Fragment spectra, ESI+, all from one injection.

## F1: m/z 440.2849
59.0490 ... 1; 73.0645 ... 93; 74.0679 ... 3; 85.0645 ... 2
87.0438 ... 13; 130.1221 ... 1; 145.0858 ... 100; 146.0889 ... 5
Main product ions: 145.0858 C7H13O3+, 87.0438 C4H7O2+, 73.0645 C4H9O+. C20H42NO9+; most likely C20H38O9 as [M+NH4]+. No structure assigned. Estimated probability 0.79. Eluted at 931 s.

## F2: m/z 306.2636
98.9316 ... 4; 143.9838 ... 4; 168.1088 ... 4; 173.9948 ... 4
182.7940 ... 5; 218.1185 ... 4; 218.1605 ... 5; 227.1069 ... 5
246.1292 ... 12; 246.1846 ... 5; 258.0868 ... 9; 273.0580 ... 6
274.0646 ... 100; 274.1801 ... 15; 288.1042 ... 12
Best ion formula, uncertain: C16H36NO4+. A better scan would help confirm this. Eluted at 893 s.

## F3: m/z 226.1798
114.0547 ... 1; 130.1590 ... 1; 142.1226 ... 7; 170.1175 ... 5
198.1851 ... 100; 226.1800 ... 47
Neutral losses: CO to 198.1851. Assigned ions: 198.1851 C12H24NO+, 170.1175 C9H16NO2+, 142.1226 C8H16NO+. Tentatively 5-(dibutylamino)-5-oxopentanoic acid, CCCCN(CCCC)C(=O)CCCC(=O)O or a related isomer (C13H25NO3, [M+H-H2O]+). Estimated probability 0.52. Eluted at 937 s.
Candidates for C13H25NO3 [M+H-H2O]+, with the chance of each: 5-(dibutylamino)-5-oxopentanoic acid, CCCCN(CCCC)C(=O)CCCC(=O)O (0.33); 5-[bis(2-methylpropyl)amino]-5-oxopentanoic acid, CC(C)CN(CC(C)C)C(=O)CCCC(=O)O (0.06); not listed (0.61)

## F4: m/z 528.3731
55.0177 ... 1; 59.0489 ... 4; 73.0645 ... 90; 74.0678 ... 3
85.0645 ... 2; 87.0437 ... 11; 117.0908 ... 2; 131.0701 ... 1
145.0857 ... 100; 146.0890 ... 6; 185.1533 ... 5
C25H54NO10+; most likely C25H50O10 as [M+NH4]+. No structure assigned. Estimated probability 0.84. Eluted at 933 s.

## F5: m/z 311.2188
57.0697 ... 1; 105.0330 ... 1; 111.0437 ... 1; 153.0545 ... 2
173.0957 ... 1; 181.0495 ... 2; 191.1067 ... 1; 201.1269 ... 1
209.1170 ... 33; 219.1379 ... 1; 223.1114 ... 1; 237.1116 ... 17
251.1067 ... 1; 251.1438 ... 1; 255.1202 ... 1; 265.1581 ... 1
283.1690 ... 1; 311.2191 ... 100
Best ion formula, uncertain: C16H32NaO4+. This ion alone may not settle the call. Eluted at 896 s.

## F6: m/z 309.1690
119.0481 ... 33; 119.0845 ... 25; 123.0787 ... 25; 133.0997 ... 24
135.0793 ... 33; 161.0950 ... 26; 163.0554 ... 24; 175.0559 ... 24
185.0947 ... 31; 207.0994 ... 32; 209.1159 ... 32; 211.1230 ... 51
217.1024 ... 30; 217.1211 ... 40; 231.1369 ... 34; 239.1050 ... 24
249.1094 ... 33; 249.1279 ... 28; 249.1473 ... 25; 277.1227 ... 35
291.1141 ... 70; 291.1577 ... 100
Neutral losses: H2O to 291.1577, C2H4O2 to 249.1473. Assigned ions: 291.1577 C17H23O4+, 231.1369 C15H19O2+, 217.1211 C14H17O2+, 119.0481 C8H7O+. Composition C17H25O5+; not identified further. Eluted at 881 s.

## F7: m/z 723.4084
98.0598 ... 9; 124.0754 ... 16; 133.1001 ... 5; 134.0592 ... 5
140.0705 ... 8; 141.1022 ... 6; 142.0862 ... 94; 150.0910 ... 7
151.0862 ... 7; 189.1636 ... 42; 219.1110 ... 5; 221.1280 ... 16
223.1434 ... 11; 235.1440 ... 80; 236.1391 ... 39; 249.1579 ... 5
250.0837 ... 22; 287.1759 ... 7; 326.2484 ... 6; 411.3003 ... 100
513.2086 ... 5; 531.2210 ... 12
Low-mass fragments fit 142.0862 C7H12NO2+, 124.0754 C7H10NO+, 98.0598 C5H8NO+. No formula scored well. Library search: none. Eluted at 872 s.

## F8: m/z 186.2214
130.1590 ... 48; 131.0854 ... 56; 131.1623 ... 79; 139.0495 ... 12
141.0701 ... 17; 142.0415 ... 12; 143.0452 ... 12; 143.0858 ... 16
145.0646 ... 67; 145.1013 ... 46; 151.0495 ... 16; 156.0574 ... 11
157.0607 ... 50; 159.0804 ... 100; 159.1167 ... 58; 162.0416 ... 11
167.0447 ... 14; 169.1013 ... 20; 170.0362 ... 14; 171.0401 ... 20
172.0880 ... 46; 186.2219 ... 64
Neutral losses: C4H8 to 130.1590. Best ion formula, uncertain: C12H28N+. The call may need more than this one scan. Much of the strong signal is not assigned to this ion. Eluted at 877 s.

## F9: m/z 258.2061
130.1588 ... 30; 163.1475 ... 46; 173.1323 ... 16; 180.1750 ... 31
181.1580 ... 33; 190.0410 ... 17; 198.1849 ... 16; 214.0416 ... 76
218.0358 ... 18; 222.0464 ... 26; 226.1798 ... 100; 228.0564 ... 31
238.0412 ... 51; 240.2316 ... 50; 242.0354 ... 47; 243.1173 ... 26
Neutral losses: CH4O to 226.1798, C2H4O2 to 198.1849. Composition C14H28NO3+; not identified further. A better scan would help confirm this. Eluted at 889 s.

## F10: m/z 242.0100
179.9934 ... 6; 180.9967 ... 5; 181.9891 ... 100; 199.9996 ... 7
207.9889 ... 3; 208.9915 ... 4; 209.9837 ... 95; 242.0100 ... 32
Neutral losses: CH4O to 209.9837, C2H4O2 to 181.9891. No formula scored well. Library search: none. Eluted at 861 s.

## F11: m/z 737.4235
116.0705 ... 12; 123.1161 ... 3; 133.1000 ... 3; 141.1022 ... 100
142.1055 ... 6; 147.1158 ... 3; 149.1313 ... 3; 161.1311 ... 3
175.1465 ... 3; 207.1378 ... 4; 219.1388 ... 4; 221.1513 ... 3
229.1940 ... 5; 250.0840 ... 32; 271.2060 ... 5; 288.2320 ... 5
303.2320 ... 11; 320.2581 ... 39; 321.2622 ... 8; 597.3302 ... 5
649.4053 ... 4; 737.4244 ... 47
Low-mass fragments fit 141.1022 C7H13N2O+, 116.0705 C5H10NO2+. No formula scored well. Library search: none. Eluted at 864 s.

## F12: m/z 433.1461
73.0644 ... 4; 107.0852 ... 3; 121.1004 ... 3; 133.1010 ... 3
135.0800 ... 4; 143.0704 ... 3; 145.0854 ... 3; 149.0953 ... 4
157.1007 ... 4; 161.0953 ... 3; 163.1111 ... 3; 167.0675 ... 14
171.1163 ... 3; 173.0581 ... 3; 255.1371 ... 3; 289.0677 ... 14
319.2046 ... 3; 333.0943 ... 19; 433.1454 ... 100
Peaks explained: 333.0943 C15H18NaO7+, 289.0677 C13H14NaO6+. Best ion formula, uncertain: C20H26NaO9+. Estimated probability 0.66. Eluted at 933 s.

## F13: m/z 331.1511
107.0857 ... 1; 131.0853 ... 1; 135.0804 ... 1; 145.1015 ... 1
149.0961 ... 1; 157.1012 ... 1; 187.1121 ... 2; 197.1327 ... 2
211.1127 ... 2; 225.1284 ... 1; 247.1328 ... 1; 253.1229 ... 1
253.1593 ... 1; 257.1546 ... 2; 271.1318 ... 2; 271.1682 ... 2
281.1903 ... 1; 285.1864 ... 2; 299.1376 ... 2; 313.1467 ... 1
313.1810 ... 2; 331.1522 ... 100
Fragments: 271.1318 C17H19O3+, 197.1327 C15H17+, 187.1121 C13H15O+, 149.0961 C10H13O+, 145.1015 C11H13+, 135.0804 C9H11O+. Best ion formula, uncertain: C17H24NaO5+. Estimated probability 0.77. Eluted at 901 s.
Candidates for C17H24O5 [M+Na]+, with the chance of each: CC(=O)OC1C2OC3C=C(C)CCC3(C)C(C)(C1O)C21CO1 (0.04); CC(=O)OC1C=CC2(O)C(C)CCC3C(C)C(=O)OC3C12C (0.03); Trichodermarin C, CC(=O)OC1C(O)C2OC3C=C(C)CCC3(C)C1(C)C21CO1 (0.03); not listed (0.90)

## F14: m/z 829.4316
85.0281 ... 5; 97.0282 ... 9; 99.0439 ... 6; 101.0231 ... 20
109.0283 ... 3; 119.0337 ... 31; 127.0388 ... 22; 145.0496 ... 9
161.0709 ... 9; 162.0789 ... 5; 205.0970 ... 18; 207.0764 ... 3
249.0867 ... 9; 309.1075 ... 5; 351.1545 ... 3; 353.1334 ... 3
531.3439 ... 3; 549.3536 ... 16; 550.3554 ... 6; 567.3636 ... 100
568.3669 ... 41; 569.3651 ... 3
Low-mass fragments fit 127.0388 C6H7O3+, 119.0337 C4H7O4+, 101.0231 C4H5O3+. No formula scored well. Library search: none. Eluted at 888 s.

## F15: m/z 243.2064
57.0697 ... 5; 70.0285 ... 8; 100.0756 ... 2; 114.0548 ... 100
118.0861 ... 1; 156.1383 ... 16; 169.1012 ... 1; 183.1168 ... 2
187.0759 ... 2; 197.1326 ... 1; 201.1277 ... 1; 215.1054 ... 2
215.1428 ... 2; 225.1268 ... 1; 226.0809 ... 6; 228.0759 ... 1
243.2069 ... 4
Fragment formulas: 156.1383 C9H18NO+, 114.0548 C5H8NO2+, 70.0285 C3H4NO+. [M+H]+ of C13H26N2O2; best candidate, uncertain: N,N-dibutylmorpholine-4-carboxamide, CCCCN(CCCC)C(=O)N1CCOCC1. Estimated probability 0.52. Eluted at 876 s.
Candidates for C13H26N2O2 [M+H]+, with the chance of each: N,N-dibutylmorpholine-4-carboxamide, CCCCN(CCCC)C(=O)N1CCOCC1 (0.52); not listed (0.48)

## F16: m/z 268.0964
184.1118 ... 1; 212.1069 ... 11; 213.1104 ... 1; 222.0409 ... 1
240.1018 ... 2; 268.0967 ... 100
Neutral losses: CO to 240.1018. Fragment formulas: 240.1018 C15H14NO2+, 212.1069 C14H14NO+. Composition C16H14NO3+; not identified further. Estimated probability 1.00. Eluted at 935 s.
Candidates for C16H15NO4 [M+H-H2O]+, with the chance of each: Coumarin 343, O=C(O)c1cc2cc3c4c(c2oc1=O)CCCN4CCC3 (0.30); not listed (0.70)

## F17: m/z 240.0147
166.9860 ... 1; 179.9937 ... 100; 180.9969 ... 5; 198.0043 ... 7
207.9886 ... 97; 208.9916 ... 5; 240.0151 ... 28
Neutral losses: CH4O to 207.9886, C2H4O2 to 179.9937. Assigned ions: 207.9886 C9H6NOS2+, 179.9937 C8H6NS2+. [M+H]+ of C10H9NO2S2, probably methyl 2-(1,3-benzothiazol-2-ylsulfanyl)acetate, COC(=O)CSc1nc2ccccc2s1. Class: Benzothiazoles. Estimated probability 0.80. Eluted at 849 s.
Candidates for C10H9NO2S2 [M+H]+, with the chance of each: methyl 2-(1,3-benzothiazol-2-ylsulfanyl)acetate, COC(=O)CSc1nc2ccccc2s1 (0.80); not listed (0.20)

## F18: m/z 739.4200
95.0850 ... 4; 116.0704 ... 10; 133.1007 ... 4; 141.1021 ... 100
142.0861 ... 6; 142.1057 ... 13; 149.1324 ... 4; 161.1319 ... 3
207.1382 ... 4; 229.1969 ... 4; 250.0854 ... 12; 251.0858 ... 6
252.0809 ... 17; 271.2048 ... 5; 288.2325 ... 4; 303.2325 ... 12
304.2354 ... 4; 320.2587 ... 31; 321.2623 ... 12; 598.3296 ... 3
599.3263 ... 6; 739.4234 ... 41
Low-mass fragments fit 142.0861 C7H12NO2+, 141.1021 C7H13N2O+, 116.0704 C5H10NO2+. No formula scored well. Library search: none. Eluted at 868 s.

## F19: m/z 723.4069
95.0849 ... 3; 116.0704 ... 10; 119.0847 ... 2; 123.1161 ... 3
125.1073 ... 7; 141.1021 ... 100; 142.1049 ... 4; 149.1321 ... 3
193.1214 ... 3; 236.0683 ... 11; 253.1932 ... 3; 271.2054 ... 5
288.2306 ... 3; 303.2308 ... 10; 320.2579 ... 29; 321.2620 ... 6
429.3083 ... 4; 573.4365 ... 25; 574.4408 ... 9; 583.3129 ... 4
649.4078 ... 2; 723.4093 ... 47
Low-mass fragments fit 141.1021 C7H13N2O+, 125.1073 C7H13N2+, 116.0704 C5H10NO2+. No formula scored well. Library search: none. Eluted at 907 s.

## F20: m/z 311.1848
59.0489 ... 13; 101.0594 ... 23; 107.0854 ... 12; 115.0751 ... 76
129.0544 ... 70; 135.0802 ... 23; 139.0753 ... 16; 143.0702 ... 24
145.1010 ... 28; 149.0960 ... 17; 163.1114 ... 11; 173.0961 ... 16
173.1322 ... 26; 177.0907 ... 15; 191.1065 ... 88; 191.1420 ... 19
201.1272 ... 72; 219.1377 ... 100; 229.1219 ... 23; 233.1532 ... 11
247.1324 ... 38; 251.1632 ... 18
Neutral losses: C2H4O2 to 251.1632. Fragment formulas: 219.1377 C14H19O2+, 191.1065 C12H15O2+. C17H27O5+; most likely C17H26O5 as [M+H]+. No structure assigned. Estimated probability 0.77. Eluted at 866 s.

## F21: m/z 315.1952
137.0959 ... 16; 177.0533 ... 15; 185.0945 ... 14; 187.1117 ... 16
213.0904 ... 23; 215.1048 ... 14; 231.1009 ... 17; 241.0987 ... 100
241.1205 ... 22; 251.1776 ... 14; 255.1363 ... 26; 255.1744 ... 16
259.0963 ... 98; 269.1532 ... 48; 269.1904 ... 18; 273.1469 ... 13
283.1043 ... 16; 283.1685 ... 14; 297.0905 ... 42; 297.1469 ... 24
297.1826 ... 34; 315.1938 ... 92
Neutral losses: CH4O to 283.1685, CH2O2 to 269.1904, C2H6O to 269.1532, C2H4O2 to 255.1744. Composition C20H27O3+; not identified further. A better scan would help confirm this. Eluted at 880 s.

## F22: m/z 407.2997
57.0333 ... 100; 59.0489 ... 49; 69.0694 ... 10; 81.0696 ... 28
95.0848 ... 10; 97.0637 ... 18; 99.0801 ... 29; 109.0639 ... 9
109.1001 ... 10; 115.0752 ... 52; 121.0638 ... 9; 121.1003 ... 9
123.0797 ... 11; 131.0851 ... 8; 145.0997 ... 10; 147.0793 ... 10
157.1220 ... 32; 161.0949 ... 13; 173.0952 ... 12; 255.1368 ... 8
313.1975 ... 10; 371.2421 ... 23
Assigned ions: 157.1220 C9H17O2+, 115.0752 C6H11O2+, 59.0489 C3H7O+, 57.0333 C3H5O+. Best ion formula, uncertain: C21H43O7+. Estimated probability 0.90. Eluted at 915 s.
Candidates, with the chance of each: PPG (7), CC(O)COC(C)COC(C)COC(C)COC(C)COC(C)COC(C)CO as [M+H-H2O]+ (0.21); C=CCOCC(C)OCC(C)OCC(C)OCC(C)OCC(C)OCC(C)O as [M+H]+ (0.11); C=C(C)OCC(C)OCC(C)OCC(C)OCC(C)OCC(C)OCC(C)O as [M+H]+ (in silico) (0.03); not listed (0.65)

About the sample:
Source given for the study: environmental samples
Instrument: Q Exactive
Preparation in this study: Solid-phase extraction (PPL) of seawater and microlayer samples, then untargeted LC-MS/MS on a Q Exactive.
Setting: seaspray mesocosm
Material: dissolved organic matter
Extract: solid-phase extraction (PPL)
Project: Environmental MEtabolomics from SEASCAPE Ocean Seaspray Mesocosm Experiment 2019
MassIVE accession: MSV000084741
